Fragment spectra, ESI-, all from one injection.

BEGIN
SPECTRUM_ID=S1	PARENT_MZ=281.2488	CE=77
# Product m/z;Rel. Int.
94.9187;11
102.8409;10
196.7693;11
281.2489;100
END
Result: Ion formula C18H33O2-; adduct and structure open. A better scan would help confirm this. Observed at 604 s.

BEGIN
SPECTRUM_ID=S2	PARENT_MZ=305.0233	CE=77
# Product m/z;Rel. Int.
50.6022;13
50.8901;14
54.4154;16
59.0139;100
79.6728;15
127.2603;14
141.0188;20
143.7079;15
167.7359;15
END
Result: Reads as salt cluster ion (C8H12O8Na3-). A better scan would help confirm this. Confidence 0.95. Observed at 604 s.

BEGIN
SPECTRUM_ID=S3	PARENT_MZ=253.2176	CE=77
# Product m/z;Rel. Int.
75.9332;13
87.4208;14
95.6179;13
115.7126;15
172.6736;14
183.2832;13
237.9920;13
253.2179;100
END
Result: Ion formula C16H29O2-; adduct and structure open. A better scan would help confirm this. Observed at 605 s.

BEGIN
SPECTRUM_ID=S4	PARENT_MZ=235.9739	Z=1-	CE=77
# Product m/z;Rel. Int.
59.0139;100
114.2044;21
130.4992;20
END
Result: Likely inorganic or metal-containing ion. A better scan would help confirm this. Confidence 0.78. Observed at 605 s.

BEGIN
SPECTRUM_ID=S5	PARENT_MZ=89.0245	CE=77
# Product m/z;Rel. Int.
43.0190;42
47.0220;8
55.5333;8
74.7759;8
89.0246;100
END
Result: Ion formula C3H5O3-; adduct and structure open. A better scan would help confirm this. Confidence 0.98. Observed at 606 s.
Assigned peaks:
89.0246: C3H5O3- precursor
43.0190: C2H3O- (CH2O2 lost)

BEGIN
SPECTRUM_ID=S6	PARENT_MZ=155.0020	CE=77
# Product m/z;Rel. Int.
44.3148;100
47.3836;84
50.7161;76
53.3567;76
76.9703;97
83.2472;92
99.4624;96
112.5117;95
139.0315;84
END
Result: Best ion formula, uncertain: C3H7O5S-. A better scan would help confirm this. Much of the strong signal is not assigned to this ion. Observed at 606 s.

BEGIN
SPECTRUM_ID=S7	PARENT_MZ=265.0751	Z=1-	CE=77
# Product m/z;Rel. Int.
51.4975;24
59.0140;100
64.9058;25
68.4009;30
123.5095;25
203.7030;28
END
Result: Ion formula C10H17O6S-; adduct and structure open. A better scan would help confirm this. Much of the strong signal is not assigned to this ion. Observed at 606 s.

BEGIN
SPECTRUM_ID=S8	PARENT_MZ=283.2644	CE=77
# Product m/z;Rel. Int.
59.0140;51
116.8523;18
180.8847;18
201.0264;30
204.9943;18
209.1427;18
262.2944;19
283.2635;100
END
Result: Likely formula C18H36O2 ([M-H]-, ion C18H35O2-). Observed at 606 s.

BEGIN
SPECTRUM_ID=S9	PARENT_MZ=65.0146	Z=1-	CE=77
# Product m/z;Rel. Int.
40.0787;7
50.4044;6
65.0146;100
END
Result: Ion formula C3HN2-; adduct and structure open. A better scan would help confirm this. Observed at 607 s.

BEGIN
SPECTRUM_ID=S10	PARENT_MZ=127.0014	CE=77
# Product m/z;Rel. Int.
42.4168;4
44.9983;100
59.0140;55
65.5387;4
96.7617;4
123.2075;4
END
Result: Reads as salt cluster ion (C3H4O4Na-). Confidence 0.97. Observed at 607 s.

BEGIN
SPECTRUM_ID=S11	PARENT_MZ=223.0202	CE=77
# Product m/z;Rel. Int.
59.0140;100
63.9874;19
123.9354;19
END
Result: Reads as salt cluster ion (C6H9O6Na2-). A better scan would help confirm this. Confidence 0.95. Observed at 608 s.

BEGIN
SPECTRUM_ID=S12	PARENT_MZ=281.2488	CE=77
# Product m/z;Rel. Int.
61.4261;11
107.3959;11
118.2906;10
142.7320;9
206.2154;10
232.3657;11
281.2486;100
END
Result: Best ion formula, uncertain: C18H33O2-. A better scan would help confirm this. Observed at 608 s.

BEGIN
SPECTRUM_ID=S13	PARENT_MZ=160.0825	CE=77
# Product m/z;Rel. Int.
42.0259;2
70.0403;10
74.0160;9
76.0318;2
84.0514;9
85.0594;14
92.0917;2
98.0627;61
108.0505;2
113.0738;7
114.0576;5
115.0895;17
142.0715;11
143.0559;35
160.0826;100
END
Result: Losses from the precursor: NH3 to 143.0559, H2O to 142.0715. Observed at 608 s.

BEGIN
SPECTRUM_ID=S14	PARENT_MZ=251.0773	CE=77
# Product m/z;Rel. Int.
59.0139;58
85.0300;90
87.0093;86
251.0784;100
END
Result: Likely formula C9H16O8 ([M-H]-, ion C9H15O8-). Confidence 0.89. Observed at 608 s.
Structure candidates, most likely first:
methyl 4,5,6,7,8-pentahydroxy-3-oxooctanoate, COC(=O)CC(=O)C(O)C(O)C(O)C(O)CO as [M-H]-, p=0.28
2-O-acetyl-rhamnose, CC(=O)OC1C(O)OC(C)C(O)C1O as [M+HCOO]-, p=0.09
4,6,7,8-tetrahydroxy-5-methoxy-2-oxooctanoic acid, COC(C(O)CC(=O)C(=O)O)C(O)C(O)CO as [M-H]-, p=0.08
other, p=0.55
Assigned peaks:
251.0784: C9H15O8- precursor
87.0093: C3H3O3-
85.0300: C4H5O2-
59.0139: C2H3O2-

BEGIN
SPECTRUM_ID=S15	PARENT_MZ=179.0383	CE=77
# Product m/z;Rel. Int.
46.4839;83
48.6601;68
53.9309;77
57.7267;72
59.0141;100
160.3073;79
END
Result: Ion formula C6H11O4S-; adduct and structure open. A better scan would help confirm this. Much of the strong signal is not assigned to this ion. The spectrum may be mixed. Observed at 608 s.

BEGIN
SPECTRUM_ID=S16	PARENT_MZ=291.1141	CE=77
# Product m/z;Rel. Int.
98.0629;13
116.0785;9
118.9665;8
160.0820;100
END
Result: Best ion formula, uncertain: C18H15N2O2-. Much of the strong signal is not assigned to this ion. Observed at 608 s.

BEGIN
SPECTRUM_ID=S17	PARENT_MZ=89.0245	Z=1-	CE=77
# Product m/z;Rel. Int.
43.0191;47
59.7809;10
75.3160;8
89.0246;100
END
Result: Ion formula C3H5O3-; adduct and structure open. A better scan would help confirm this. Confidence 0.98. Observed at 609 s.
Assigned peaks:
89.0246: C3H5O3- precursor
43.0191: C2H3O- (CH2O2 lost)

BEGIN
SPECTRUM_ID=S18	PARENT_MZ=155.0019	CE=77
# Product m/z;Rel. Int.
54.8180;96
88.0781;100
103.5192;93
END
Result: Best ion formula, uncertain: C3H7O5S-. A better scan would help confirm this. Observed at 609 s.

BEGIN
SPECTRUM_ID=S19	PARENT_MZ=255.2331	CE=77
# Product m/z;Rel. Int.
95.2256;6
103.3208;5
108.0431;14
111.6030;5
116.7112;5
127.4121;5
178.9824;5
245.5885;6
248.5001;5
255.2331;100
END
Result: Ion formula C16H31O2-; adduct and structure open. A better scan would help confirm this. Observed at 610 s.

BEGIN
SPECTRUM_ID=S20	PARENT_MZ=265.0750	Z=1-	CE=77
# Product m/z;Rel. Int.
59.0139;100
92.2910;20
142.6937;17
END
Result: Ion formula C10H17O6S-; adduct and structure open. A better scan would help confirm this. Confidence 0.91. Observed at 610 s.
Assigned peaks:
59.0139: C2H3O2-

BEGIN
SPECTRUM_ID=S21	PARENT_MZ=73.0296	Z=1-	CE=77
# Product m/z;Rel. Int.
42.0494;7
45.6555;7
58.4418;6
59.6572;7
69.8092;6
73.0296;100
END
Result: Best ion formula, uncertain: C3H5O2-. A better scan would help confirm this. Observed at 611 s.

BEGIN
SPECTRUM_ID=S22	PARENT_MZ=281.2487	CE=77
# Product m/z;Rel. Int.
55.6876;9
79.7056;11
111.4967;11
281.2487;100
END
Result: Ion formula C18H33O2-; adduct and structure open. A better scan would help confirm this. Observed at 611 s.

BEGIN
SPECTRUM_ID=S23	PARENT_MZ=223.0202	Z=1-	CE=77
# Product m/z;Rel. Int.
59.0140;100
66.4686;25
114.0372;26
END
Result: Reads as salt cluster ion (C6H9O6Na2-). A better scan would help confirm this. Confidence 0.95. Observed at 611 s.

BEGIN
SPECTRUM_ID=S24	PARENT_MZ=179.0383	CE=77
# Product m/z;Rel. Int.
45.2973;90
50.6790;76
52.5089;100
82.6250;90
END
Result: Best ion formula, uncertain: C6H11O4S-. A better scan would help confirm this. Much of the strong signal is not assigned to this ion. The spectrum may be mixed. Observed at 612 s.

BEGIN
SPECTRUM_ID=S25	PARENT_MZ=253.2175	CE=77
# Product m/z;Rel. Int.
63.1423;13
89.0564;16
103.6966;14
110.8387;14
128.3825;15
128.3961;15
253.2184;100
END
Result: Ion formula C16H29O2-; adduct and structure open. A better scan would help confirm this. Observed at 613 s.

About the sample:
Source: Escherichia coli
Acquired on: Thermo Orbitrap Exploris 240
Preparation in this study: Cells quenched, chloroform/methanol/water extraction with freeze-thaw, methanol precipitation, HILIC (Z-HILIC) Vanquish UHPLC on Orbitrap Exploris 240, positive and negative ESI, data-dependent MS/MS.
Strain: clinical isolate
Material: bacterial cell pellet
Dose: 4x MIC
Time: 0 h
Dataset: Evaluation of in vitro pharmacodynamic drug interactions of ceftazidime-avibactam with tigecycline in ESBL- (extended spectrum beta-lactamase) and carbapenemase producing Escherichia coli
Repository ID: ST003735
